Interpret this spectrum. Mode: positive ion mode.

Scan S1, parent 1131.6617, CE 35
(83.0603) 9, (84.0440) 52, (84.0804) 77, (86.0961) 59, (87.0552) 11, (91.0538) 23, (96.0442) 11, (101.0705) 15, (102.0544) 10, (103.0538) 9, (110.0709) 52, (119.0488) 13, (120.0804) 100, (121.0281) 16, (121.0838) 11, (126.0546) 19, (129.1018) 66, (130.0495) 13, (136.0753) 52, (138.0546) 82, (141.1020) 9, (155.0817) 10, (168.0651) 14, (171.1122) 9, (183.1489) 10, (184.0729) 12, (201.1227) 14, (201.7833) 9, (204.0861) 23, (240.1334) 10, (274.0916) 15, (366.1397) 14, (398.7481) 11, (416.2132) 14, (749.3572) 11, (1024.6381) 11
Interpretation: By mass alone: 171.1122 C8H15N2O2+, 168.0651 C8H10NO3+, 141.1020 C7H13N2O+, 138.0546 C7H8NO2+, 136.0753 C8H10NO+, 130.0495 C5H8NO3+, 129.1018 C6H13N2O+, 126.0546 C6H8NO2+, 120.0804 C8H10N+, 110.0709 C5H8N3+, 103.0538 C8H7+, 102.0544 C4H8NO2+, 101.0705 C4H9N2O+, 96.0442 C5H6NO+, 91.0538 C7H7+, 87.0552 C3H7N2O+, 86.0961 C5H12N+, 84.0804 C5H10N+, 84.0440 C4H6NO+, 83.0603 C4H7N2+. Possible markers: 136.0753 (tyrosine immonium), 120.0804 (phenylalanine immonium), 110.0709 (histidine immonium). No confident formula. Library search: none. Eluted at 8.0 min.

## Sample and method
Species: Homo sapiens
MS platform: Thermo Orbitrap Fusion Lumos Tribrid
Time: day 28 after CAR T infusion
Method: reversed-phase positive
Material: bone marrow serum
Treatment: CD19 CAR T cell therapy
Clinical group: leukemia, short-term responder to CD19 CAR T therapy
Sample: sample source: Bone marrow serum
Dataset: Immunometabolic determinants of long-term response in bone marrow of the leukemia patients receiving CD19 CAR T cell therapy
